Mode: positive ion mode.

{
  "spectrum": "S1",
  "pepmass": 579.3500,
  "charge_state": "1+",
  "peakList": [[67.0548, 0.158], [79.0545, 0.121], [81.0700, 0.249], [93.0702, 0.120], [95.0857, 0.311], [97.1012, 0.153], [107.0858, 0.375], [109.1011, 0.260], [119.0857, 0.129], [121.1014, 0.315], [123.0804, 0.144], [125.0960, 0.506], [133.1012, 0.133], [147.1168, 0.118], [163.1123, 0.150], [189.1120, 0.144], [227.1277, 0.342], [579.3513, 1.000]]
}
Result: Low-mass fragments fit 163.1123 C11H15O+, 147.1168 C11H15+, 119.0857 C9H11+, 109.1011 C8H13+, 107.0858 C8H11+, 97.1012 C7H13+, 95.0857 C7H11+, 93.0702 C7H9+, 81.0700 C6H9+, 79.0545 C6H7+, 67.0548 C5H7+. Ranked ion formulas (unconfirmed): C32H51O9+ (score 0.13, explains 100%); C30H52NaO9+ (score 0.13, explains 100%). Observed at 6.3 min.

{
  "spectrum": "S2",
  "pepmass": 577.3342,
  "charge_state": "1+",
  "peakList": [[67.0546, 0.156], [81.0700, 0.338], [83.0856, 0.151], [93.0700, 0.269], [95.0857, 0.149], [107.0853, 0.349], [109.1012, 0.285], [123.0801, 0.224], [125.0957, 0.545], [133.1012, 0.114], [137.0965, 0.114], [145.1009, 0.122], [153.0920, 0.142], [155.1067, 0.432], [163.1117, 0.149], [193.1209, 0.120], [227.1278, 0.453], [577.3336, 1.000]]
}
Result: Low-mass fragments fit 163.1117 C11H15O+, 155.1067 C9H15O2+, 145.1009 C11H13+, 137.0965 C9H13O+, 109.1012 C8H13+, 107.0853 C8H11+, 95.0857 C7H11+, 93.0700 C7H9+, 83.0856 C6H11+, 81.0700 C6H9+, 67.0546 C5H7+. Ranked ion formulas (unconfirmed): C30H50NaO9+ (score 0.24, explains 92%); C32H49O9+ (score 0.13, explains 92%). Observed at 6.3 min.

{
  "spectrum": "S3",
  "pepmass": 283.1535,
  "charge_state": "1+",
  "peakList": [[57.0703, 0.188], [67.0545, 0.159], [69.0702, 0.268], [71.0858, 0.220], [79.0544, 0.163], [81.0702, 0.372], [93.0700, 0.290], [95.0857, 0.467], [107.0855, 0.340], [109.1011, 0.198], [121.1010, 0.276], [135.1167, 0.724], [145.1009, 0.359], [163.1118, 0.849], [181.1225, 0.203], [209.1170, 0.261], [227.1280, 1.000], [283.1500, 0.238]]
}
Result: Likely formula C15H22O5 ([M+H]+, ion C15H23O5+). (p = 0.79). Observed at 6.4 min.
Annotated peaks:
- 57.0703 C4H9+
- 67.0545 C5H7+
- 69.0702 C5H9+
- 71.0858 C5H11+
- 79.0544 C6H7+
- 81.0702 C6H9+
- 93.0700 C7H9+
- 95.0857 C7H11+
- 107.0855 C8H11+
- 109.1011 C8H13+
- 135.1167 C10H15+
- 145.1009 C11H13+
- 163.1118 C11H15O+
- 181.1225 C11H17O2+
- 209.1170 C12H17O3+ loss of C3H6O2
- 227.1280 C12H19O4+ loss of C3H4O

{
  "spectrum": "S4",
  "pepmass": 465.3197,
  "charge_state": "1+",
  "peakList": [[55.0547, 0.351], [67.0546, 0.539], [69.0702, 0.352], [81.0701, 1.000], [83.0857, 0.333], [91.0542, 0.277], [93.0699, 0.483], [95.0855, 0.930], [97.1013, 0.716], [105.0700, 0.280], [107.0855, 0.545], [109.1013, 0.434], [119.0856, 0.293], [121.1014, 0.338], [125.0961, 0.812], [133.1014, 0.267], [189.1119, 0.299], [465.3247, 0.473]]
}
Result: Best ion formula, uncertain: C27H45O6+. This ion alone may not settle the call. (p = 0.70). Observed at 6.4 min.
Annotated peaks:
- 55.0547 C4H7+
- 67.0546 C5H7+
- 69.0702 C5H9+
- 81.0701 C6H9+
- 83.0857 C6H11+
- 91.0542 C7H7+
- 93.0699 C7H9+
- 95.0855 C7H11+
- 97.1013 C7H13+
- 105.0700 C8H9+
- 107.0855 C8H11+
- 109.1013 C8H13+
- 119.0856 C9H11+
- 189.1119 C9H17O4+
- 465.3247 precursor

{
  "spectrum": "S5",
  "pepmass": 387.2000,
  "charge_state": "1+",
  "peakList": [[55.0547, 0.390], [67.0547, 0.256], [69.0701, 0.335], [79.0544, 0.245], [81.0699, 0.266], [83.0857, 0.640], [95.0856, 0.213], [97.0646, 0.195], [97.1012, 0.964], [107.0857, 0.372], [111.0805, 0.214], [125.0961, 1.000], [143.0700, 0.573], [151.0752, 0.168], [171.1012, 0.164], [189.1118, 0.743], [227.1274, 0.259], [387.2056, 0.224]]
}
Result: Likely formula C19H30O8 ([M+H]+, ion C19H31O8+). (p = 0.77). Observed at 6.4 min.
Annotated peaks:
- 55.0547 C4H7+
- 67.0547 C5H7+
- 69.0701 C5H9+
- 79.0544 C6H7+
- 81.0699 C6H9+
- 83.0857 C6H11+
- 95.0856 C7H11+
- 97.0646 C6H9O+
- 97.1012 C7H13+
- 107.0857 C8H11+
- 111.0805 C7H11O+
- 143.0700 C7H11O3+
- 151.0752 C9H11O2+
- 171.1012 C9H15O3+
- 189.1118 C9H17O4+
- 227.1274 C12H19O4+
- 387.2056 precursor

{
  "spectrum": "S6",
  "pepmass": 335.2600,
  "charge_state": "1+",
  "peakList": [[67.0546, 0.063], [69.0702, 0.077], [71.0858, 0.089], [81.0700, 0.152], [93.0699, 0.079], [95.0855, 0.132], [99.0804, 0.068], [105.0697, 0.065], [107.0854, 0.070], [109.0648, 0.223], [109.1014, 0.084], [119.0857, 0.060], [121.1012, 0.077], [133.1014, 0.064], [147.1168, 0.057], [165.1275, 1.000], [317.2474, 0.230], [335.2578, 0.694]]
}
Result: Low-mass fragments fit 165.1275 C11H17O+, 119.0857 C9H11+, 109.1014 C8H13+, 109.0648 C7H9O+, 107.0854 C8H11+, 105.0697 C8H9+, 99.0804 C6H11O+, 95.0855 C7H11+, 93.0699 C7H9+, 81.0700 C6H9+, 71.0858 C5H11+, 69.0702 C5H9+, 67.0546 C5H7+. Ranked ion formulas (unconfirmed): C18H39O3S+ (score 0.13, explains 86%). Observed at 6.7 min.

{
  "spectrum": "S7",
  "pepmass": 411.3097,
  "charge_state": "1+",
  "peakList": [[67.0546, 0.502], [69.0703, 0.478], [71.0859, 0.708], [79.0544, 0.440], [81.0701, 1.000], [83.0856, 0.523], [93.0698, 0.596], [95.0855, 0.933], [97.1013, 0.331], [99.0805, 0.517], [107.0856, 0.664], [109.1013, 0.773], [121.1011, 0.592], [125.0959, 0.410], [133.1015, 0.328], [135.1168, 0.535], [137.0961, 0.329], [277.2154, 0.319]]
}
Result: Likely formula C24H42O5 ([M+H]+, ion C24H43O5+). A better scan would help confirm this. (p = 0.76). Observed at 6.9 min.
Annotated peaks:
- 67.0546 C5H7+
- 69.0703 C5H9+
- 71.0859 C5H11+
- 79.0544 C6H7+
- 81.0701 C6H9+
- 83.0856 C6H11+
- 93.0698 C7H9+
- 95.0855 C7H11+
- 97.1013 C7H13+
- 99.0805 C6H11O+
- 107.0856 C8H11+
- 109.1013 C8H13+
- 135.1168 C10H15+
- 137.0961 C9H13O+
- 277.2154 C18H29O2+

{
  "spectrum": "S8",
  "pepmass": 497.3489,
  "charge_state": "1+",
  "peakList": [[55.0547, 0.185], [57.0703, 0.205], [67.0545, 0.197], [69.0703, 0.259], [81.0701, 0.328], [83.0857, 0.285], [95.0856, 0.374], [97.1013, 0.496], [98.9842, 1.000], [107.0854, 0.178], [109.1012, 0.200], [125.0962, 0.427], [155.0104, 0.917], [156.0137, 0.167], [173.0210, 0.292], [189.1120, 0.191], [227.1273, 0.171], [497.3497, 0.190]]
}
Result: Low-mass fragments fit 109.1012 C8H13+, 107.0854 C8H11+, 97.1013 C7H13+, 95.0856 C7H11+, 83.0857 C6H11+, 81.0701 C6H9+, 69.0703 C5H9+, 67.0545 C5H7+, 57.0703 C4H9+, 55.0547 C4H7+. Observed at 6.9 min.

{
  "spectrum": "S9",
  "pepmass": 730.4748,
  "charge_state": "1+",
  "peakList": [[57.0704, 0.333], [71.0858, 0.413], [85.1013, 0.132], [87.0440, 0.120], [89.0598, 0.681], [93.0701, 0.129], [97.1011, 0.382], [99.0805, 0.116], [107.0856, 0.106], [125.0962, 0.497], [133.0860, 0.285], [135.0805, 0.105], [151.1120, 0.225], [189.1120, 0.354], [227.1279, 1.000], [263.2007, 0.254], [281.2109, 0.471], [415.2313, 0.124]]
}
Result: Low-mass fragments fit 151.1120 C10H15O+, 107.0856 C8H11+, 99.0805 C6H11O+, 97.1011 C7H13+, 93.0701 C7H9+, 89.0598 C4H9O2+, 87.0440 C4H7O2+, 85.1013 C6H13+, 71.0858 C5H11+, 57.0704 C4H9+. Commonly read as 89.0598 (polyethylene glycol unit), though other structures fit. Ranked ion formulas (unconfirmed): C38H68NO12+ (score 0.20, explains 100%). Observed at 7.0 min.

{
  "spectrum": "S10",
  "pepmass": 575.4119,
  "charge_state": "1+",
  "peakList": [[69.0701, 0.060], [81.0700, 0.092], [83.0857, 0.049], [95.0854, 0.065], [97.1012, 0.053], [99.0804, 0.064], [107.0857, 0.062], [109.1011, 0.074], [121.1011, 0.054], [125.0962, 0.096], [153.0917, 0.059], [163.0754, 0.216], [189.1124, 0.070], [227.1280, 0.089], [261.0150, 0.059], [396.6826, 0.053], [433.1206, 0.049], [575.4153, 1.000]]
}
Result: [M+Na]+ of C29H60O9; a weak lead is CCCCCCCCCCCCCOCCOCCOCCOCCOCCOCCOCCOCCO or something close to it. Likely class: Organooxygen compounds. This ion alone may not settle the call. (p = 0.52). Observed at 7.0 min.
Annotated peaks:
- 69.0701 C5H9+
- 81.0700 C6H9+
- 83.0857 C6H11+
- 95.0854 C7H11+
- 97.1012 C7H13+
- 99.0804 C6H11O+
- 107.0857 C8H11+
- 109.1011 C8H13+
- 153.0917 C9H13O2+
- 163.0754 C10H11O2+
- 189.1124 C9H17O4+
- 227.1280 C12H19O4+
- 575.4153 precursor

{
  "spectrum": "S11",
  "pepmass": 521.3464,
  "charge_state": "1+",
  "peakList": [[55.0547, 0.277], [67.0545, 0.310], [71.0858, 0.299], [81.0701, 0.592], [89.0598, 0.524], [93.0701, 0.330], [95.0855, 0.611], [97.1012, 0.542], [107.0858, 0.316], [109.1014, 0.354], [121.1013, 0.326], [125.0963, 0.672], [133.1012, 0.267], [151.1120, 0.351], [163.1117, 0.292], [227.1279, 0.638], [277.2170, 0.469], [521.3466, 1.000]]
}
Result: Best ion formula, uncertain: C30H49O7+. (p = 0.63). Observed at 7.0 min.
Annotated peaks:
- 55.0547 C4H7+
- 67.0545 C5H7+
- 71.0858 C5H11+
- 81.0701 C6H9+
- 93.0701 C7H9+
- 95.0855 C7H11+
- 97.1012 C7H13+
- 107.0858 C8H11+
- 109.1014 C8H13+
- 151.1120 C10H15O+
- 163.1117 C11H15O+
- 227.1279 C12H19O4+
- 277.2170 C18H29O2+
- 521.3466 precursor

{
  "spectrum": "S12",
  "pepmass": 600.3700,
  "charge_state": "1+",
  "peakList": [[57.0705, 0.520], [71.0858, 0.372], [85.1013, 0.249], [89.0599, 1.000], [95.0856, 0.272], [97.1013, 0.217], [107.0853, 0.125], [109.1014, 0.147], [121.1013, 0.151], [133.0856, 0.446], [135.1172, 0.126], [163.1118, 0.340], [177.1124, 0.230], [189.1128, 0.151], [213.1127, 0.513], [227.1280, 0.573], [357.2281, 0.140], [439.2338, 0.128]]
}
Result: Low-mass fragments fit 163.1118 C11H15O+, 135.1172 C10H15+, 109.1014 C8H13+, 107.0853 C8H11+, 97.1013 C7H13+, 95.0856 C7H11+, 89.0599 C4H9O2+, 85.1013 C6H13+, 71.0858 C5H11+, 57.0705 C4H9+. Commonly read as 89.0599 (polyethylene glycol unit), though other structures fit. Observed at 7.1 min.

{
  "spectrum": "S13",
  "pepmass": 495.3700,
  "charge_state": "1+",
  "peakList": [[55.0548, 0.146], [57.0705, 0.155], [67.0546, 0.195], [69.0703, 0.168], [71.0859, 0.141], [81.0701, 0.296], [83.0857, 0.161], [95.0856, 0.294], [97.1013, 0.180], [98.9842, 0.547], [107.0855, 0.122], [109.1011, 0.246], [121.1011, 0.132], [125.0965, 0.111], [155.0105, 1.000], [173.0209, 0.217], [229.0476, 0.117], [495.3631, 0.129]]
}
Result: Low-mass fragments fit 109.1011 C8H13+, 107.0855 C8H11+, 97.1013 C7H13+, 95.0856 C7H11+, 83.0857 C6H11+, 81.0701 C6H9+, 71.0859 C5H11+, 69.0703 C5H9+, 67.0546 C5H7+, 57.0705 C4H9+, 55.0548 C4H7+. Observed at 7.2 min.

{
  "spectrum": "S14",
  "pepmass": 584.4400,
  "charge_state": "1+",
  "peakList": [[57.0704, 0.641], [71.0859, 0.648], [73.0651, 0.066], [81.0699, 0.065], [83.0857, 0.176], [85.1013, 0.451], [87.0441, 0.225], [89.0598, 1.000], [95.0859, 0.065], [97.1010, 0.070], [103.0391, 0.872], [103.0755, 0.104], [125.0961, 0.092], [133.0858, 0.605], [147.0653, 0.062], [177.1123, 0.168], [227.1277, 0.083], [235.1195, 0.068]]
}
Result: Low-mass fragments fit 147.0653 C6H11O4+, 103.0755 C5H11O2+, 103.0391 C4H7O3+, 97.1010 C7H13+, 95.0859 C7H11+, 89.0598 C4H9O2+, 87.0441 C4H7O2+, 85.1013 C6H13+, 83.0857 C6H11+, 81.0699 C6H9+, 73.0651 C4H9O+, 71.0859 C5H11+, 57.0704 C4H9+. Commonly read as 89.0598 (polyethylene glycol unit), though other structures fit. Observed at 7.2 min.

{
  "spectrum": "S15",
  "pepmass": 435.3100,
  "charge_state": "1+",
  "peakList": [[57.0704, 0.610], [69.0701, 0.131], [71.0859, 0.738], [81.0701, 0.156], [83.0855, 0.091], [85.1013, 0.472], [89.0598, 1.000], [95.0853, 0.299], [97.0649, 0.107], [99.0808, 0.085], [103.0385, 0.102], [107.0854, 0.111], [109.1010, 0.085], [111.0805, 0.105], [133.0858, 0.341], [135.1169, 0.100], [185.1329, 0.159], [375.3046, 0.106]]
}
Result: Low-mass fragments fit 135.1169 C10H15+, 111.0805 C7H11O+, 109.1010 C8H13+, 107.0854 C8H11+, 103.0385 C4H7O3+, 99.0808 C6H11O+, 97.0649 C6H9O+, 95.0853 C7H11+, 89.0598 C4H9O2+, 85.1013 C6H13+, 83.0855 C6H11+, 81.0701 C6H9+, 71.0859 C5H11+, 69.0701 C5H9+, 57.0704 C4H9+. Commonly read as 89.0598 (polyethylene glycol unit), though other structures fit. Observed at 7.3 min.

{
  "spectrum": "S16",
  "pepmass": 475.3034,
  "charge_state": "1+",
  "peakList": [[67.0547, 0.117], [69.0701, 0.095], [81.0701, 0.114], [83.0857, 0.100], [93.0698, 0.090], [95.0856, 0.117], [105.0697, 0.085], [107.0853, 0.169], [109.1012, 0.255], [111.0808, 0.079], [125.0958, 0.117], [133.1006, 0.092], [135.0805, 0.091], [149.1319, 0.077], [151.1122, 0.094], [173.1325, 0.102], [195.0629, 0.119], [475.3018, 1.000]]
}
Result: Low-mass fragments fit 173.1325 C13H17+, 151.1122 C10H15O+, 149.1319 C11H17+, 111.0808 C7H11O+, 109.1012 C8H13+, 107.0853 C8H11+, 105.0697 C8H9+, 95.0856 C7H11+, 93.0698 C7H9+, 83.0857 C6H11+, 81.0701 C6H9+, 69.0701 C5H9+, 67.0547 C5H7+. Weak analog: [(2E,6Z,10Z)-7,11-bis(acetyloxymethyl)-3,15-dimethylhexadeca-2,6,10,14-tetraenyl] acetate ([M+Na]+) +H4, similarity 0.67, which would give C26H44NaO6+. Observed at 7.4 min.

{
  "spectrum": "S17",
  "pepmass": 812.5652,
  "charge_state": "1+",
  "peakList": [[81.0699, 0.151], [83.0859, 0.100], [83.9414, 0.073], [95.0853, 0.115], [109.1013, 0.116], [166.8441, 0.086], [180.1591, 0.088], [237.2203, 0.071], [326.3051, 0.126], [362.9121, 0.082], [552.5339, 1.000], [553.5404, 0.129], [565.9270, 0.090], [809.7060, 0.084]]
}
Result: Low-mass fragments fit 109.1013 C8H13+, 95.0853 C7H11+, 83.0859 C6H11+, 81.0699 C6H9+. Observed at 7.5 min.

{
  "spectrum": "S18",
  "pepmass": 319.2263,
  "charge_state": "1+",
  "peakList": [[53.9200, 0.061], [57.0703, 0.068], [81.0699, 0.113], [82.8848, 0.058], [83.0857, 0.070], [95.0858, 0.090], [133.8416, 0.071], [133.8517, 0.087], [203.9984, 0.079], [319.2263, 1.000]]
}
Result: Ion formula C20H31O3+; adduct and structure open. Observed at 7.9 min.

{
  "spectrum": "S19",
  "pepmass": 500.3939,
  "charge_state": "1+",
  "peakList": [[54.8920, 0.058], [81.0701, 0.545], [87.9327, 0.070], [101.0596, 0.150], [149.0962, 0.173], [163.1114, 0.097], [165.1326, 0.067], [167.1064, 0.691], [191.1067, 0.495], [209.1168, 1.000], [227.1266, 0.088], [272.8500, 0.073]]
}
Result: Ranked ion formulas (unconfirmed): C28H54NO6+ (score 0.88, explains 77%). Assuming C28H54NO6+: fragment formulas: 209.1168 C12H17O3+, 191.1067 C12H15O2+, 167.1064 C10H15O2+, 163.1114 C11H15O+, 149.0962 C10H13O+, 101.0596 C5H9O2+, 81.0701 C6H9+. Observed at 8.7 min.

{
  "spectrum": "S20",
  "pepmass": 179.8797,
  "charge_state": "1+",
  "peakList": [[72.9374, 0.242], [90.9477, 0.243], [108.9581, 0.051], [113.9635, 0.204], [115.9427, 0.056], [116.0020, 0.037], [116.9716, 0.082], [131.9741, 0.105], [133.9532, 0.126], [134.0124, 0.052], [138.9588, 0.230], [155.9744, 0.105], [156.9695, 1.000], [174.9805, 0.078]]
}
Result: Reads as inorganic or metal-containing ion. (p = 0.80). Observed at 12.1 min.

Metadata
Species: Homo sapiens
Instrument: Q Exactive
Preparation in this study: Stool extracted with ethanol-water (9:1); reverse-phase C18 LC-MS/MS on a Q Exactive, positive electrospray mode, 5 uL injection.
Material: stool
Method: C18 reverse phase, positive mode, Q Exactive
Treatment: sleep restriction/sleep loss
Time: visit 2
Extract: ethanol-water (9:1)
Data set: ONR Primary - Stool
